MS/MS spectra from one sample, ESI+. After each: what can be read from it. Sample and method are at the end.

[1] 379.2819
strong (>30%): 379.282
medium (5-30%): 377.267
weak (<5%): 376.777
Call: Tentative composition C21H40NaO4+. Retention 583 s.

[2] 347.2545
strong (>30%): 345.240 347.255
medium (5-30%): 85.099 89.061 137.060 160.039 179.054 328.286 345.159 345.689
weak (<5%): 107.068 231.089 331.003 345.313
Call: Tentative composition C20H36NaO3+. A better scan would help confirm this. Retention 600 s.

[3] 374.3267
strong (>30%): 247.242 [C18H31+] 265.254 [C18H33O+] 339.287 357.300 [C21H41O4+ (loss of NH3)] 372.291
medium (5-30%): 95.086 [C7H11+] 97.100 121.101 [C9H13+] 266.256 268.303 339.222 340.296 357.233 358.301
Call: Likely formula C21H40O4 ([M+NH4]+, ion C21H44NO4+). Likely class: Glycerolipids. Retention 586 s.

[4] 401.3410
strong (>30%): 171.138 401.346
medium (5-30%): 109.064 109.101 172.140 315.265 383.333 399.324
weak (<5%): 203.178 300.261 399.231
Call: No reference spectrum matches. Ranked ion formulas (unconfirmed): C27H45O2+, score 0.88. If C27H45O2+: fragment formulas: 171.138 C10H19O2+, 109.101 C8H13+. Retention 594 s.

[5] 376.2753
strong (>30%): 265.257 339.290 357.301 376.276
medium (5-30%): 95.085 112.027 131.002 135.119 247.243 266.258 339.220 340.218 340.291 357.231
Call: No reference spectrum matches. No formula scored well. Small ions: 95.085 C7H11+. Retention 582 s.

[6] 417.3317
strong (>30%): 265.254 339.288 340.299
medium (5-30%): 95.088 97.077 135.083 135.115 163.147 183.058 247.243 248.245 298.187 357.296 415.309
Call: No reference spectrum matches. No formula scored well. Retention 585 s.

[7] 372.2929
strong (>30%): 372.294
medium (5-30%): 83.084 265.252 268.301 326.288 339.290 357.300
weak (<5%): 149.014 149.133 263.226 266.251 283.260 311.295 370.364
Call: Tentative composition C21H42NO2S+. Retention 597 s.

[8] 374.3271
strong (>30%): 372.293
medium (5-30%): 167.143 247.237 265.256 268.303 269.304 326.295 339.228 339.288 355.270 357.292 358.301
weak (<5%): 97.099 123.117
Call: Composition C21H44NO4+; not identified further. A better scan would help confirm this. Some main peaks are unassigned, so the spectrum may be mixed. Retention 593 s.

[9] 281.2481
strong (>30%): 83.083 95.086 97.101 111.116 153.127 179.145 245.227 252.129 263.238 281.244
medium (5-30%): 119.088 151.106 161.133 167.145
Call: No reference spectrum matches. No formula scored well. Neutral losses: H2O to 263.238, 2 H2O to 245.227. Small ions: 153.127 C10H17O+, 111.116 C8H15+, 97.101 C7H13+, 95.086 C7H11+. Retention 584 s.

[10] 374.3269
strong (>30%): 265.253 [C18H33O+] 339.223 339.289 [C21H39O3+ (loss of H2O + NH3)] 357.299 [C21H41O4+ (loss of NH3)] 372.293
medium (5-30%): 81.069 [C6H9+] 83.087 121.102 [C9H13+] 247.246 266.254 268.303 283.261 340.288 358.303
Call: Composition C21H44NO4+; not identified further. Likely class: Glycerolipids. A better scan would help confirm this. Retention 588 s.

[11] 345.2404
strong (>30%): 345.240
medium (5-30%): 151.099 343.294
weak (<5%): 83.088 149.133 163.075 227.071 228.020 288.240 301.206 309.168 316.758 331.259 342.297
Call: Tentative composition C22H33O3+. A better scan would help confirm this. Retention 582 s.

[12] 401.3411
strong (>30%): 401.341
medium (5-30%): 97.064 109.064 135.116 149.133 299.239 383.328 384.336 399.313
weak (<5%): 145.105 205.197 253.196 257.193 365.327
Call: Composition C27H45O2+; not identified further. Retention 584 s.

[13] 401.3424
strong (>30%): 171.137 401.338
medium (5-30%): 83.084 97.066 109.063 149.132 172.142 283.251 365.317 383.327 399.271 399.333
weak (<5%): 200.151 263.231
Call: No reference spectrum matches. Ranked ion formulas (unconfirmed): C27H45O2+, score 0.49. Small ions: 149.132 C11H17+, 97.066 C6H9O+. Retention 598 s.

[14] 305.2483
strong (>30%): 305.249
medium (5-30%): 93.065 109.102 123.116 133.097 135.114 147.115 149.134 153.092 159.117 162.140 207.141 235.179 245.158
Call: Composition C20H33O2+; not identified further. Retention 583 s.

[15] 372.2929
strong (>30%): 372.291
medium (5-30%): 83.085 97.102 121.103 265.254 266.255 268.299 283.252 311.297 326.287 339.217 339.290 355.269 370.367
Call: Tentative composition C21H42NO2S+. Retention 594 s.

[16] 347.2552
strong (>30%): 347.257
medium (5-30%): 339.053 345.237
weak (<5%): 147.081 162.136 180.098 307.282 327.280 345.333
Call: Tentative composition C20H36NaO3+. A better scan would help confirm this. Retention 601 s.

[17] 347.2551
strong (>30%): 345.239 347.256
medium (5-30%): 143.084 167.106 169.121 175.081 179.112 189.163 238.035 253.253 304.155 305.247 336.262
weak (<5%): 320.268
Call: Tentative composition C20H36NaO3+. A better scan would help confirm this. Retention 600 s.

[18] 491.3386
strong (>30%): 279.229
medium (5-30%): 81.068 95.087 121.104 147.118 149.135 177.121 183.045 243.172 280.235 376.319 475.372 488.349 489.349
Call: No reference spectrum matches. No formula scored well. Small ions: 147.118 C11H15+. Retention 592 s.

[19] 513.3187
strong (>30%): 513.319 [C29H46NaO6+ (precursor)]
medium (5-30%): 234.089 [C13H14O4+•] 511.329
weak (<5%): 117.056 122.076 133.101 [C10H13+] 143.091 175.072 [C9H12NaO2+] 204.089 235.091 376.258 376.774 498.296 [C28H43NaO6+•] 511.249
Call: Likely formula C29H46O6 ([M+Na]+, ion C29H46NaO6+). A better scan would help confirm this. Retention 595 s.

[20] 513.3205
strong (>30%): 234.087 [C11H15NaO4+•] 513.317 [C29H46NaO6+ (precursor)]
medium (5-30%): 235.092 511.339
weak (<5%): 98.984 116.068 138.055 153.088 [C7H14NaO2+] 175.075 [C11H11O2+] 204.089 226.185 376.278 491.480 495.349
Call: Tentative composition C29H46NaO6+. A better scan would help confirm this. Retention 593 s.

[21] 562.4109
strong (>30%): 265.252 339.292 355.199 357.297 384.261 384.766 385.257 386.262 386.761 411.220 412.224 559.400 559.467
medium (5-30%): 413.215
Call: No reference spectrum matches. No formula scored well. Retention 588 s.

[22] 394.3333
strong (>30%): 132.102 [C6H14NO2+] 376.272 394.333 [C24H44NO3+ (precursor)]
medium (5-30%): 81.074 86.094 133.101 [C10H13+] 136.084 296.263 339.227 348.272 348.327 [C23H42NO+ (loss of CH2O2)] 377.272 378.164 385.175
Call: Tentative composition C24H44NO3+. Likely class: Carboxylic acids and derivatives. Retention 590 s.

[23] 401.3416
strong (>30%): 401.341 [C27H45O2+ (precursor)]
medium (5-30%): 97.065 [C6H9O+] 109.065 [C7H9O+] 383.329 [C27H43O+ (loss of H2O)]
weak (<5%): 95.086 [C7H11+] 121.101 [C9H13+] 123.081 [C8H11O+] 123.119 133.099 223.133 249.259 [C18H33+] 271.216 299.241 384.332
Call: Likely formula C27H44O2 ([M+H]+, ion C27H45O2+). Likely class: Steroids and steroid derivatives. Retention 583 s.
Possible structures for C27H44O2 [M+H]+ (probability): alfacalcidol, C=C1C(=CC=C2CCCC3(C)C2CCC3C(C)CCCC(C)C)CC(O)CC1O (0.24); 7-alpha-hydroxy-4-cholesten-3-one, CC(C)CCCC(C)C1CCC2C3C(O)CC4=CC(=O)CCC4(C)C3CCC12C (0.07); CC(C)CC(O)CC(C)C1CCC2C3CCC4=CC(=O)CCC4(C)C3CCC12C (0.06); CC(C)CCCC(C)C1CCC2C3CCC4=CC(=O)CCC4(C)C3C(O)CC12C (0.06); none of these (0.57)

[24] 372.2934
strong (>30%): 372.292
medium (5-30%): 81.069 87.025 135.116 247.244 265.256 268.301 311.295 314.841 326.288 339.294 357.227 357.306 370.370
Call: Composition C21H42NO2S+; not identified further. A better scan would help confirm this. Retention 595 s.

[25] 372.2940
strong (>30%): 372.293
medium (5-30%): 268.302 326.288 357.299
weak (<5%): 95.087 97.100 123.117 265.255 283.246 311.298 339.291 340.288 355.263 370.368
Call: Composition C21H42NO2S+; not identified further. A better scan would help confirm this. Retention 601 s.

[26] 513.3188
strong (>30%): 513.318 [C29H46NaO6+ (precursor)]
medium (5-30%): 234.088 [C13H14O4+•] 235.094 [C11H16NaO4+]
weak (<5%): 113.095 175.073 [C9H12NaO2+] 208.058 376.757 377.277 462.280 475.374 492.374 494.392 510.436 511.332
Call: Likely formula C29H46O6 ([M+Na]+, ion C29H46NaO6+). A better scan would help confirm this. Retention 594 s.

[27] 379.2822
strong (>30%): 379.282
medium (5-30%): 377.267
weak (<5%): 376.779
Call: Tentative composition C21H40NaO4+. A better scan would help confirm this. Retention 584 s.

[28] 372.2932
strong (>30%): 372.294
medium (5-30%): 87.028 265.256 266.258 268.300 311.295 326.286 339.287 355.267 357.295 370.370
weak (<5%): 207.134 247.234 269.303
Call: Composition C21H42NO2S+; not identified further. A better scan would help confirm this. Retention 596 s.

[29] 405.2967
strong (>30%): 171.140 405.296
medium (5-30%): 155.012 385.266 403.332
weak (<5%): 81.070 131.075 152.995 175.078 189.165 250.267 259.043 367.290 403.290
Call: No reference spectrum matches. No formula scored well. Small ions: 81.070 C6H9+. Retention 603 s.

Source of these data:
Source: Mus musculus
Mass spectrometer: maXis
Preparation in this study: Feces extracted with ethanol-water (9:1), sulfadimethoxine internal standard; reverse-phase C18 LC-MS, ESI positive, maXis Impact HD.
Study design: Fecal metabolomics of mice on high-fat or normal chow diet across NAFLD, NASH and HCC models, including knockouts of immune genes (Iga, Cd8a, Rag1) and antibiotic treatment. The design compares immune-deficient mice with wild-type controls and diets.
Extract: ethanol-water (9:1)
Time: 11 months
Health: NASH, obesity, HCC, ABX
Strain: C57Bl/6
Material: feces
Method: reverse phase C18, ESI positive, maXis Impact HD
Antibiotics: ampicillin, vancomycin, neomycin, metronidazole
Treatment: high-fat diet
Study: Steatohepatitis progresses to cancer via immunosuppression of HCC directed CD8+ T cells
